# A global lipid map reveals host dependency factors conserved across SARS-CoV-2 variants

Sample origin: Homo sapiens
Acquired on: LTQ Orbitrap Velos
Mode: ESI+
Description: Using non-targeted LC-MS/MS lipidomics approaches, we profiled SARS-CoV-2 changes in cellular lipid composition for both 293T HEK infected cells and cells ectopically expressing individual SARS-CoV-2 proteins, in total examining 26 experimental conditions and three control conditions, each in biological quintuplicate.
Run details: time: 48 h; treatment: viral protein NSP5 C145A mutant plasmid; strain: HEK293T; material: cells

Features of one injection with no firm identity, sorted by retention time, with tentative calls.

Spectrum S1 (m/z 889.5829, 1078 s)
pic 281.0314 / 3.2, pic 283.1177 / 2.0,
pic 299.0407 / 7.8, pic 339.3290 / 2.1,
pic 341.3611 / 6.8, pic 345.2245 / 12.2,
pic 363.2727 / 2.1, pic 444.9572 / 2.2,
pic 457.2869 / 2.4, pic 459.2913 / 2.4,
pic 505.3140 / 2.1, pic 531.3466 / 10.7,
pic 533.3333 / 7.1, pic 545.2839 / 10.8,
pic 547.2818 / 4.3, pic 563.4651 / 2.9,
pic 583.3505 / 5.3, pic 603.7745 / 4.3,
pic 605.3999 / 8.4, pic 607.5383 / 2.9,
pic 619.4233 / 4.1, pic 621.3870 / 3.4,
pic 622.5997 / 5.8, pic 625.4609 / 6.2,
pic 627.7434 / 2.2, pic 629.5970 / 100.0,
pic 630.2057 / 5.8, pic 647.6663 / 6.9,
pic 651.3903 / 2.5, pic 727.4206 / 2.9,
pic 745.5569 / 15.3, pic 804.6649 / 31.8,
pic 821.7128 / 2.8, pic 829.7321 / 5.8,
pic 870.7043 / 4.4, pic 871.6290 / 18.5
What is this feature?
Best ion formula, uncertain: C47H86O13P+. A better scan would help confirm this.

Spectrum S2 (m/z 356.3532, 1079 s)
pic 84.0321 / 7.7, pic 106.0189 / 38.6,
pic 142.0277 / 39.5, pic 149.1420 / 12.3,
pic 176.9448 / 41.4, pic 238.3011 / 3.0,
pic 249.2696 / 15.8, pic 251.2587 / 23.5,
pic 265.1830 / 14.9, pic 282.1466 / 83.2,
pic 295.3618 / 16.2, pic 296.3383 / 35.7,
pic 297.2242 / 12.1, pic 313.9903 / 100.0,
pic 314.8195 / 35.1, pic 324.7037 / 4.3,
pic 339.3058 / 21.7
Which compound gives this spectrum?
Composition C22H46NO2+; not identified further. Some main peaks are unassigned, so the spectrum may be mixed.

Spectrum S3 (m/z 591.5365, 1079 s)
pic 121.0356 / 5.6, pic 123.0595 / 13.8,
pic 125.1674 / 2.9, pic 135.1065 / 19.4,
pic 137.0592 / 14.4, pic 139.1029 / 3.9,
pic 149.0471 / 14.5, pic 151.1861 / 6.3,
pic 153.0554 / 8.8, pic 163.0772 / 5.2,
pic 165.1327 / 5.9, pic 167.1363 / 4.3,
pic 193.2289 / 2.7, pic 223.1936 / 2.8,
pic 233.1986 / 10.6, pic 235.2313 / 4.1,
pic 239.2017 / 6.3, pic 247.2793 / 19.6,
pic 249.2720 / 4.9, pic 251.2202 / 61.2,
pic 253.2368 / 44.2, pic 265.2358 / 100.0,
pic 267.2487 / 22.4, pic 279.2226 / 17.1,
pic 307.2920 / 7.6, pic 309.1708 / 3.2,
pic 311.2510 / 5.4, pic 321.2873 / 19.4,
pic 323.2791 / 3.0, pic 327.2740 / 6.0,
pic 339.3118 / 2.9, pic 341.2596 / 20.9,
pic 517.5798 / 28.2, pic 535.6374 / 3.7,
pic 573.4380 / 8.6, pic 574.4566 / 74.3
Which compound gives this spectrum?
Best ion formula, uncertain: C38H71O4+. Some main peaks are unassigned, so the spectrum may be mixed.

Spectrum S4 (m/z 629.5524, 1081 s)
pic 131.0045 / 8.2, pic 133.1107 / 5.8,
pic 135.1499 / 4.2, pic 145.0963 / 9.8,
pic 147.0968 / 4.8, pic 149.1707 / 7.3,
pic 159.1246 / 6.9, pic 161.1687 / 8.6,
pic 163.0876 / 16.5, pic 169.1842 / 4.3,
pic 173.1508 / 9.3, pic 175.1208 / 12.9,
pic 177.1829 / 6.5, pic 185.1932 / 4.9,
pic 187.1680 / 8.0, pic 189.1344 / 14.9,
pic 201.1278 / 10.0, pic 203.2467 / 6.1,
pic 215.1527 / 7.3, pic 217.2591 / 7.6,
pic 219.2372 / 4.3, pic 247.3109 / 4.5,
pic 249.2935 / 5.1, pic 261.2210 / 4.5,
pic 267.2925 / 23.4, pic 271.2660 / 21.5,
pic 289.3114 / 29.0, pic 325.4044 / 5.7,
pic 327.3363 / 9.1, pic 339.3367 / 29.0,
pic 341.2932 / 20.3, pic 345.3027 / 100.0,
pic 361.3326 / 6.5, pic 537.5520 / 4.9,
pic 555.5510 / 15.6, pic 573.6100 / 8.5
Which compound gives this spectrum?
Best ion formula, uncertain: C41H73O4+. Some main peaks are unassigned, so the spectrum may be mixed.

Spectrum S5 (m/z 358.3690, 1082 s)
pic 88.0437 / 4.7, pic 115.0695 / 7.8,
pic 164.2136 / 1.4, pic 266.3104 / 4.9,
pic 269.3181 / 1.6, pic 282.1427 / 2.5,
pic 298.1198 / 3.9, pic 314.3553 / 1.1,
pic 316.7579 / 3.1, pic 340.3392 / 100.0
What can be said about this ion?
Best ion formula, uncertain: C22H48NO2+. Some main peaks are unassigned, so the spectrum may be mixed.

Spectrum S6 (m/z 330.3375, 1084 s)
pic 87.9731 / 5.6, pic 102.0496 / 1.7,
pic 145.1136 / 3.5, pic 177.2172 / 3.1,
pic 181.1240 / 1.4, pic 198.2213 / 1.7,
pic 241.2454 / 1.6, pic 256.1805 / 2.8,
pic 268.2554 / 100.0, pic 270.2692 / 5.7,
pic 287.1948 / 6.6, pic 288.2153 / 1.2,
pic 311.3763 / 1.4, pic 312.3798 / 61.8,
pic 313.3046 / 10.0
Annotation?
Best ion formula, uncertain: C20H44NO2+. Some main peaks are unassigned, so the spectrum may be mixed.

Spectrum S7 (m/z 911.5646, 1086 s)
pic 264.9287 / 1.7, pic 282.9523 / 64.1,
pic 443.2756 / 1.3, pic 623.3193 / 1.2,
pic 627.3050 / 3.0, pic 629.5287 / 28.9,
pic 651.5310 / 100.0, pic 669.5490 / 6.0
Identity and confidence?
Best ion formula, uncertain: C47H85NaO13P+. A better scan would help confirm this.

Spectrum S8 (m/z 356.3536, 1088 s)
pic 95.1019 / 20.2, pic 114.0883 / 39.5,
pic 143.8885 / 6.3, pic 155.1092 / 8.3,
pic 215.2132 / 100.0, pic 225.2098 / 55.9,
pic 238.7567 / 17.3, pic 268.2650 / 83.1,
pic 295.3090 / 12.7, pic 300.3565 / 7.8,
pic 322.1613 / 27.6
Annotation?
Best ion formula, uncertain: C22H46NO2+. Some main peaks are unassigned, so the spectrum may be mixed.

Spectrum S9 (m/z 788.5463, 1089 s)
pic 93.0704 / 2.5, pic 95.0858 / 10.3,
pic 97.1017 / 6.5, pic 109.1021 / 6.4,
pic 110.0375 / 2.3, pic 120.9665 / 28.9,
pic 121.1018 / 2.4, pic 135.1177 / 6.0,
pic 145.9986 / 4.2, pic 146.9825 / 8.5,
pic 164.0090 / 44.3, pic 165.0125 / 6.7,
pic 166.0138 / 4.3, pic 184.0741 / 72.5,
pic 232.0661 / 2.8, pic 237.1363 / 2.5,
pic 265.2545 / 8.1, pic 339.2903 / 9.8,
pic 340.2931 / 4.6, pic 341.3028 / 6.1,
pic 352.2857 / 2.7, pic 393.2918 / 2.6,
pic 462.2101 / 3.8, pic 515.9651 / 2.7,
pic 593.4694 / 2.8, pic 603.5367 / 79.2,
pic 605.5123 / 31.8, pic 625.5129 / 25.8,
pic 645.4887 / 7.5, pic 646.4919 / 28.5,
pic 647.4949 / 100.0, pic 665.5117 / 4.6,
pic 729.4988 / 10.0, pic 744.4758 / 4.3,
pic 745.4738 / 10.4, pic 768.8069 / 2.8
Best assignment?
Composition C42H79NO10P+; not identified further.

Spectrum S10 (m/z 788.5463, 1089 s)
pic 603.5228 / 100.0 [C35H71O7+ loss of C7H8NO3P], pic 645.5791 / 3.0,
pic 646.5206 / 19.4 [C36H73NO6P+ loss of C6H6O4], pic 647.5095 / 19.2,
pic 664.4950 / 1.4, pic 665.6370 / 1.1,
pic 729.5149 / 8.2, pic 743.4917 / 2.6,
pic 744.4742 / 20.7, pic 745.4607 / 14.3
What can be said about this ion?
C42H79NO10P+; most likely C42H78NO10P as [M+H]+. No structure assigned. Class: Glycerophospholipids. A better scan would help confirm this.

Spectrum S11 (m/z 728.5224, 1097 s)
pic 95.0859 / 1.5, pic 109.1016 / 1.1,
pic 146.9825 / 100.0 [C2H5NaO4P+], pic 147.0036 / 1.4,
pic 211.2065 / 2.4, pic 239.2383 / 1.9,
pic 413.2081 / 2.9, pic 441.2397 / 2.8,
pic 523.4745 / 45.8 [C33H63O4+], pic 545.4565 / 50.5 [C33H62NaO4+ loss of C5H14NO4P],
pic 669.4496 / 22.8 [C35H67NaO8P+ loss of C3H9N], pic 728.5230 / 9.9 [precursor]
Best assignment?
C38H76NNaO8P+; most likely C38H76NO8P as [M+Na]+. No structure assigned. Class: Glycerophospholipids.

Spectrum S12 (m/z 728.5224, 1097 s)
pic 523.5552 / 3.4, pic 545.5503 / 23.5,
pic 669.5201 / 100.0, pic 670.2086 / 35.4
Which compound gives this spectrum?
Composition C38H76NNaO8P+; not identified further. A better scan would help confirm this.

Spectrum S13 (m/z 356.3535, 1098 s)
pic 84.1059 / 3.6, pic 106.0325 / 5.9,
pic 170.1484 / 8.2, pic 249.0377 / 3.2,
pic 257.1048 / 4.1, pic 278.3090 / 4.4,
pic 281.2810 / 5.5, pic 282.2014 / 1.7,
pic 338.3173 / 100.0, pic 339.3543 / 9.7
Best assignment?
Best ion formula, uncertain: C22H46NO2+. A better scan would help confirm this.

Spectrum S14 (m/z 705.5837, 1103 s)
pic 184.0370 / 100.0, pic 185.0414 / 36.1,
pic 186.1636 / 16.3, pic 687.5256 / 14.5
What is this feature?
Best ion formula, uncertain: C47H77O4+. A better scan would help confirm this. Some main peaks are unassigned, so the spectrum may be mixed.

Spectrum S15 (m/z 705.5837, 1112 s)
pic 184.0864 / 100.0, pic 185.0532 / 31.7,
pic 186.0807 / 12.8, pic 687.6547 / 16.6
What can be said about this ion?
Best ion formula, uncertain: C47H77O4+. A better scan would help confirm this. Some main peaks are unassigned, so the spectrum may be mixed.

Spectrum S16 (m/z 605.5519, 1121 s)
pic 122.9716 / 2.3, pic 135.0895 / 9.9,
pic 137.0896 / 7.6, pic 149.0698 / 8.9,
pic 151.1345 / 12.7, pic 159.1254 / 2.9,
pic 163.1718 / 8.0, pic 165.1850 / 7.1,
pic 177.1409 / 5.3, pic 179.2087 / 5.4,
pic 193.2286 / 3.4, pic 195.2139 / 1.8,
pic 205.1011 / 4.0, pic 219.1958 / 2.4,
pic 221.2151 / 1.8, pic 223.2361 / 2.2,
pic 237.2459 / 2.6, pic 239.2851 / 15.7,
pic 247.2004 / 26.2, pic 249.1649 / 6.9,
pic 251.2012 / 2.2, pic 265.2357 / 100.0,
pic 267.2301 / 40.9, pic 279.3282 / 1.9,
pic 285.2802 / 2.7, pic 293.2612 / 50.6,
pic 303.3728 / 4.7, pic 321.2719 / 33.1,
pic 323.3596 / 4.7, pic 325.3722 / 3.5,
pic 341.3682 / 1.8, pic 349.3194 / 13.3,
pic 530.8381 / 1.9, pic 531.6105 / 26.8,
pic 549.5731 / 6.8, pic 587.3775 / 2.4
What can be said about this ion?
Best ion formula, uncertain: C39H73O4+. A better scan would help confirm this. Some main peaks are unassigned, so the spectrum may be mixed.
